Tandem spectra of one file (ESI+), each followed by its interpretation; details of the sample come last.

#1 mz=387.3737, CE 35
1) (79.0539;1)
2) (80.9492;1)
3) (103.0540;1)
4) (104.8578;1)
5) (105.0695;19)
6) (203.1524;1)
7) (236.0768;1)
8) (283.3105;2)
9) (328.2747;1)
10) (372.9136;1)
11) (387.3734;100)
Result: Formula candidates: C26H47N2+, score 0.22. By mass alone: 105.0695 C8H9+, 103.0540 C8H7+. Elutes at 3.1 min.

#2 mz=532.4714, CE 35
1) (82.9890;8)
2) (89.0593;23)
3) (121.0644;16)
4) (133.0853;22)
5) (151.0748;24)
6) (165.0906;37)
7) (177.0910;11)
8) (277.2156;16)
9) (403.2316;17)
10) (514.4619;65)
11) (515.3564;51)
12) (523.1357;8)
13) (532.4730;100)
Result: By mass alone: 165.0906 C10H13O2+, 121.0644 C8H9O+, 89.0593 C4H9O2+. The spectrum may be mixed. Elutes at 3.5 min.

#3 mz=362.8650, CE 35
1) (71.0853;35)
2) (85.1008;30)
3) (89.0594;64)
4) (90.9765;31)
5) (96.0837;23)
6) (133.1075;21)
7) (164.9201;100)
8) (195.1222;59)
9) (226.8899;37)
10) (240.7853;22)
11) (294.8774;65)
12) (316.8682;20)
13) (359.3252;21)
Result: Reads as inorganic or metal-containing ion. (p = 0.80). Elutes at 3.6 min.

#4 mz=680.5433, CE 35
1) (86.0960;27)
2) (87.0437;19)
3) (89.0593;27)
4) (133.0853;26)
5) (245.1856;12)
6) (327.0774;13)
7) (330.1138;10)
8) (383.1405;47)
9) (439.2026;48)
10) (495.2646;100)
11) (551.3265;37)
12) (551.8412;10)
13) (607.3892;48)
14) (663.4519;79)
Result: By mass alone: 89.0593 C4H9O2+, 87.0437 C4H7O2+, 86.0960 C5H12N+. Elutes at 3.8 min.

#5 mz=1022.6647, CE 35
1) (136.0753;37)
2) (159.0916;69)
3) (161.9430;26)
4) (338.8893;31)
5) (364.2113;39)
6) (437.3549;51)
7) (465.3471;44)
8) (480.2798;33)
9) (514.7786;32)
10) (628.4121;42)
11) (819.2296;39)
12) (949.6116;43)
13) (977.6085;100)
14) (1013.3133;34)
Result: By mass alone: 159.0916 C10H11N2+, 136.0753 C8H10NO+. Elutes at 3.6 min.

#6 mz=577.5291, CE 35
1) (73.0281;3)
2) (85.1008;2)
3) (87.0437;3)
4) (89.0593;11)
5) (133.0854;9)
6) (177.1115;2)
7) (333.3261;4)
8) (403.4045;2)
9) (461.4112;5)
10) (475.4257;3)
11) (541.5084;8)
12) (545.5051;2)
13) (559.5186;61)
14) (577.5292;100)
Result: Tentative composition C36H69N2O3+. Another ion of the same compound would help confirm this. (p = 0.68) The spectrum may be mixed. Elutes at 3.2 min.
Assigned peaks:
- 577.5292 C36H69N2O3+ (precursor)
- 559.5186 C36H67N2O2+ (H2O lost)
- 541.5084 C36H65N2O+ (2 H2O lost)
- 475.4257 C30H55N2O2+
- 333.3261 C22H41N2+
- 87.0437 C4H7O2+
- 73.0281 C3H5O2+

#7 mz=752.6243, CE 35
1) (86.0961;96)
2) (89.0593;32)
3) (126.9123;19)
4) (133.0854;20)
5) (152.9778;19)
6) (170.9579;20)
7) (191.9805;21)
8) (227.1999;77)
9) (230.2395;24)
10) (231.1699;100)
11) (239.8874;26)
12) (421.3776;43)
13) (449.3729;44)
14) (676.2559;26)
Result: By mass alone: 89.0593 C4H9O2+, 86.0961 C5H12N+. Elutes at 4.0 min.

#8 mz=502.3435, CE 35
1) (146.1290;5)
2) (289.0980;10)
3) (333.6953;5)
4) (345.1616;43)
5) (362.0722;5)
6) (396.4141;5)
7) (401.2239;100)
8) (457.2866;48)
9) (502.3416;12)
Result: Formula candidates: C30H49NO3P+, score 0.36. Elutes at 3.3 min.

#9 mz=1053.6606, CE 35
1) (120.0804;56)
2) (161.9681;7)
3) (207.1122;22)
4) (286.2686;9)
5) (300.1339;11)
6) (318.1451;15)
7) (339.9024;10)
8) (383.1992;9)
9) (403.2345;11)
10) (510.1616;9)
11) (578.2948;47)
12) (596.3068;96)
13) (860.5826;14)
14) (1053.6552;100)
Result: By mass alone: 120.0804 C8H10N+. Elutes at 4.1 min.

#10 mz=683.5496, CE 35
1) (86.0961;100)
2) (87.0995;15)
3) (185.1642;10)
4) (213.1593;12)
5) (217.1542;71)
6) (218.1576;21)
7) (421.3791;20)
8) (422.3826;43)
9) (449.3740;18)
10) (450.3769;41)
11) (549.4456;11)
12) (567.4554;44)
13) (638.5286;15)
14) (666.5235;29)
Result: Likely formula C37H68N4O6 ([M+NH4]+, ion C37H72N5O6+). What was isolated is the M+1 isotope of that ion. (p = 0.72). Elutes at 3.9 min.

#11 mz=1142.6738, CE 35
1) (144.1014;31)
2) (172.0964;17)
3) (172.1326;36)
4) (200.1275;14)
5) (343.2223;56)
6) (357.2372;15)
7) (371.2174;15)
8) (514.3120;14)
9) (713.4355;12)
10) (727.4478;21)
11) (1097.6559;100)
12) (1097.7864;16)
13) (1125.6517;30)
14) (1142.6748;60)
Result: Tentative composition C55H96N7O18+. A better scan would help confirm this. (p = 0.79). Elutes at 3.4 min.
Assigned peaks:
- 1142.6748 C55H96N7O18+ (precursor)
- 1125.6517 C55H93N6O18+ (NH3 lost)
- 1097.6559 C54H93N6O17+ (CH3NO lost)
- 713.4355 C40H61N2O9+
- 357.2372 C18H33N2O5+
- 200.1275 C10H18NO3+
- 172.1326 C9H18NO2+
- 172.0964 C8H14NO3+
- 144.1014 C7H14NO2+

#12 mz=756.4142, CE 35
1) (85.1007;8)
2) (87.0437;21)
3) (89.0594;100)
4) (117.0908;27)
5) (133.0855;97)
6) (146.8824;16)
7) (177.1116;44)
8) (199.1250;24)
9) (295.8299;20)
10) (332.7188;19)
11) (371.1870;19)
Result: Formula candidates: C38H62NO14+, score 0.34. By mass alone: 117.0908 C6H13O2+, 89.0594 C4H9O2+, 87.0437 C4H7O2+, 85.1007 C6H13+. Elutes at 3.1 min.

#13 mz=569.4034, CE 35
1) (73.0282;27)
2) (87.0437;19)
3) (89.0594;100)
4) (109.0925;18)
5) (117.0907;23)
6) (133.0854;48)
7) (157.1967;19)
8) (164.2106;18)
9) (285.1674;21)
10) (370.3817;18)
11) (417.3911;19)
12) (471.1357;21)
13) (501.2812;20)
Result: Tentative composition C32H57O8+. (p = 0.81). Elutes at 3.5 min.
Assigned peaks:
- 417.3911 C25H53O4+
- 117.0907 C6H13O2+
- 87.0437 C4H7O2+
- 73.0282 C3H5O2+

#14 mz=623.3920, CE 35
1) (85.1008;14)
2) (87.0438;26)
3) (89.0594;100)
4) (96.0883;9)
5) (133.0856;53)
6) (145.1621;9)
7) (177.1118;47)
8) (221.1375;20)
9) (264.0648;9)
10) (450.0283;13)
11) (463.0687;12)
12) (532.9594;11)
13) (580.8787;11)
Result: By mass alone: 89.0594 C4H9O2+, 87.0438 C4H7O2+, 85.1008 C6H13+. Elutes at 3.7 min.

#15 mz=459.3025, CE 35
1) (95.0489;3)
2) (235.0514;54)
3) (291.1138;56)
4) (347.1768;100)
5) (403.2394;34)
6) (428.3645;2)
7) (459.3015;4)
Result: Likely formula C28H43O3P ([M+H]+, ion C28H44O3P+). Likely class: Benzene and substituted derivatives. (p = 0.89). Elutes at 4.1 min.
Structure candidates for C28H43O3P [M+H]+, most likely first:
- bis(2,4-ditert-butylphenyl) hydrogen phosphite, CC(C)(C)c1ccc(OP(O)Oc2ccc(C(C)(C)C)cc2C(C)(C)C)c(C(C)(C)C)c1 (49%)
- bis(3,5-ditert-butylphenyl) hydrogen phosphite, CC(C)(C)c1cc(OP(O)Oc2cc(C(C)(C)C)cc(C(C)(C)C)c2)cc(C(C)(C)C)c1 (3%)
- bis(3,4-ditert-butylphenyl) hydrogen phosphite, CC(C)(C)c1ccc(OP(O)Oc2ccc(C(C)(C)C)c(C(C)(C)C)c2)cc1C(C)(C)C (3%)
- none of these (45%)
Assigned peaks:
- 459.3015 C28H44O3P+ (precursor)
- 403.2394 C24H36O3P+ (C4H8 lost)
- 347.1768 C20H28O3P+
- 291.1138 C16H20O3P+
- 235.0514 C12H12O3P+

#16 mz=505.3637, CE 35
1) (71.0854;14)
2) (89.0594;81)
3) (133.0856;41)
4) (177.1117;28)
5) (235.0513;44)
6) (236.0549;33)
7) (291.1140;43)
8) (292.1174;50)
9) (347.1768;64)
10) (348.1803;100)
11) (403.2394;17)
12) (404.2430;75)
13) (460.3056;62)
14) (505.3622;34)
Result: Precursor loses C2H7N to 460.3056. By mass alone: 89.0594 C4H9O2+, 71.0854 C5H11+. Elutes at 4.1 min.

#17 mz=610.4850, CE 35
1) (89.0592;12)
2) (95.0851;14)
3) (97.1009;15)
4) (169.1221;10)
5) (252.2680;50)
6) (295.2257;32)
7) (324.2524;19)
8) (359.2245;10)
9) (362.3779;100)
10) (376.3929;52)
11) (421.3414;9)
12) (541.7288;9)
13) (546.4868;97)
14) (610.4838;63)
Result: Formula candidates: C36H68NO4S+, score 0.13. By mass alone: 169.1221 C10H17O2+, 97.1009 C7H13+, 95.0851 C7H11+, 89.0592 C4H9O2+. Elutes at 3.7 min.

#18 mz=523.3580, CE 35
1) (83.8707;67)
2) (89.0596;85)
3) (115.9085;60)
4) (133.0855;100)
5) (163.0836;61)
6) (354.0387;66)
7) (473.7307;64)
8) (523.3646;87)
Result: Tentative composition C28H52NaO7+. A better scan would help confirm this. Elutes at 3.2 min.

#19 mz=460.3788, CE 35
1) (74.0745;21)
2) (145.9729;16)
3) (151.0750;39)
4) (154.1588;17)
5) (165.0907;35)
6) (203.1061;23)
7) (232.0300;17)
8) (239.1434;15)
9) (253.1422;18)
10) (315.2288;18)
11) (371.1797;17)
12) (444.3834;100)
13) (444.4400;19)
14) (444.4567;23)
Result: Formula candidates: C29H50NO3+, score 0.37. By mass alone: 165.0907 C10H13O2+, 154.1588 C10H20N+, 151.0750 C9H11O2+. Elutes at 3.2 min.

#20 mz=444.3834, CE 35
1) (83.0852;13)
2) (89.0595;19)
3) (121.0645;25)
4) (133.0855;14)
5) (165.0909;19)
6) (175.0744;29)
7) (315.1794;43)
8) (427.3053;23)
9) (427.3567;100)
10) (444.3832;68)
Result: Precursor loses NH3 to 427.3567. By mass alone: 165.0909 C10H13O2+, 121.0645 C8H9O+, 89.0595 C4H9O2+, 83.0852 C6H11+. Elutes at 3.7 min.

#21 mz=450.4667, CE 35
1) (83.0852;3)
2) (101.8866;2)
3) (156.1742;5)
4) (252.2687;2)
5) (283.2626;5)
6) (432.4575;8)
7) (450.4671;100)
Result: Tentative composition C30H60NO+. A better scan would help confirm this. Elutes at 3.1 min.

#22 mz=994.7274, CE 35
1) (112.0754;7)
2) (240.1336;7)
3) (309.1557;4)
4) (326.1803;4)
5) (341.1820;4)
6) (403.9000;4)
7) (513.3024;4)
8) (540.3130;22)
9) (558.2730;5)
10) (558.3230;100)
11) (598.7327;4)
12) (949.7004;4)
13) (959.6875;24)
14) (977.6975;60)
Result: Precursor loses NH3 to 977.6975, H2O + NH3 to 959.6875. By mass alone: 112.0754 C6H10NO+. Elutes at 4.2 min.

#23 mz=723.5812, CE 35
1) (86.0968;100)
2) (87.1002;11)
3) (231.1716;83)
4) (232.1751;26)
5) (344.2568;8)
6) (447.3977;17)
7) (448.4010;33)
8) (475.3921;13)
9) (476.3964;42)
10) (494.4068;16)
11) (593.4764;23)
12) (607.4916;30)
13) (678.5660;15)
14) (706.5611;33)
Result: Tentative composition C40H76N5O6+. What was isolated is the M+1 isotope of that ion. (p = 0.72). Elutes at 4.1 min.

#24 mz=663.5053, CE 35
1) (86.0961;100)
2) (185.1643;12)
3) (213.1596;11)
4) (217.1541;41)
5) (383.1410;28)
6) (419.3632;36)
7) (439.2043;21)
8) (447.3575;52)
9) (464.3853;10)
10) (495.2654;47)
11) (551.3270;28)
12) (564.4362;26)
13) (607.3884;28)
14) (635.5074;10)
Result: By mass alone: 86.0961 C5H12N+. Elutes at 3.2 min.

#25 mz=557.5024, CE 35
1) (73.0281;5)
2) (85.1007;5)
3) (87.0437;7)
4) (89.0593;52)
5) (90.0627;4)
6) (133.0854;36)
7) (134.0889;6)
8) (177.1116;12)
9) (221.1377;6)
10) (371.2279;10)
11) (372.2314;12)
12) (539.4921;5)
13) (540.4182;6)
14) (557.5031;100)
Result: By mass alone: 89.0593 C4H9O2+, 87.0437 C4H7O2+, 85.1007 C6H13+, 73.0281 C3H5O2+. The spectrum may be mixed. Elutes at 3.2 min.

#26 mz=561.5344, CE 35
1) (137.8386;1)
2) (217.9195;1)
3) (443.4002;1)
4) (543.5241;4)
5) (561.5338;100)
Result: Reads as inorganic or metal-containing ion. (p = 0.65). Elutes at 3.7 min.

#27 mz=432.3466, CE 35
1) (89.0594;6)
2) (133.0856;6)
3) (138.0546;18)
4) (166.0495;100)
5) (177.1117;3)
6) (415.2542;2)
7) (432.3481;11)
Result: By mass alone: 138.0546 C7H8NO2+, 89.0594 C4H9O2+. Elutes at 3.3 min.

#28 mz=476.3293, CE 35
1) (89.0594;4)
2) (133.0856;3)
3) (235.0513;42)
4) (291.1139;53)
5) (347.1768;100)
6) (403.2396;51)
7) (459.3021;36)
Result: [M+NH4]+ of C28H43O3P; best candidate, uncertain: bis(2,4-ditert-butylphenyl) hydrogen phosphite, CC(C)(C)c1ccc(OP(O)Oc2ccc(C(C)(C)C)cc2C(C)(C)C)c(C(C)(C)C)c1. Likely class: Benzene and substituted derivatives. (p = 0.57). Elutes at 4.1 min.
Structure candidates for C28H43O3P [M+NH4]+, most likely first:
- bis(2,4-ditert-butylphenyl) hydrogen phosphite, CC(C)(C)c1ccc(OP(O)Oc2ccc(C(C)(C)C)cc2C(C)(C)C)c(C(C)(C)C)c1 (57%)
- none of these (43%)
Assigned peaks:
- 459.3021 C28H44O3P+ (NH3 lost)
- 403.2396 C24H36O3P+ (C4H11N lost)
- 347.1768 C20H28O3P+
- 291.1139 C16H20O3P+
- 235.0513 C12H12O3P+

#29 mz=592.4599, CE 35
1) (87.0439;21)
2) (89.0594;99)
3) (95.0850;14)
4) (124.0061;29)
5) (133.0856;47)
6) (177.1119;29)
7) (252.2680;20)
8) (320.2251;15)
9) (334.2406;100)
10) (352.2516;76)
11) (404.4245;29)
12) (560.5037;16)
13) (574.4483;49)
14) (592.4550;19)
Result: Tentatively CC(C)CCCCCCCCCCCC(O)C(CS(=O)(=O)O)NC(=O)C(O)CCCCCCCCCCC(C)C or a related isomer (C32H65NO6S, [M+H]+). Likely class: Fatty Acyls. A better scan would help confirm this. (p = 0.51) The spectrum may be mixed. Elutes at 3.4 min.
Structure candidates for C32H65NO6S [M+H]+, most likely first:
- CC(C)CCCCCCCCCCCC(O)C(CS(=O)(=O)O)NC(=O)C(O)CCCCCCCCCCC(C)C (34%)
- CCCCCCCCCCCCCCC(O)C(CS(=O)(=O)O)NC(=O)C(O)CCCCCCCCCCCCC (3%)
- none of these (63%)
Assigned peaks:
- 592.4550 C32H66NO6S+ (precursor)
- 574.4483 C32H64NO5S+ (H2O lost)
- 404.4245 C28H54N+
- 352.2516 C17H38NO4S+
- 334.2406 C17H36NO3S+
- 320.2251 C16H34NO3S+
- 252.2680 C17H34N+
- 124.0061 C2H6NO3S+
- 95.0850 C7H11+
- 87.0439 C4H7O2+

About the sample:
Organism or sample type: Homo sapiens
Mass spectrometer: Obitrap ID-X Tribrid
Study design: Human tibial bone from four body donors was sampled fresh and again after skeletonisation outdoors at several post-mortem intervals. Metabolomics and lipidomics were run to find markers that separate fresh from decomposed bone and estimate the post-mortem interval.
Run details: time: 219 days post-mortem; material: tibial bone; clinical group: deceased body donor; method: reversed-phase C18, positive ESI, lipidomics; decomposition stage: Skeletonised
Data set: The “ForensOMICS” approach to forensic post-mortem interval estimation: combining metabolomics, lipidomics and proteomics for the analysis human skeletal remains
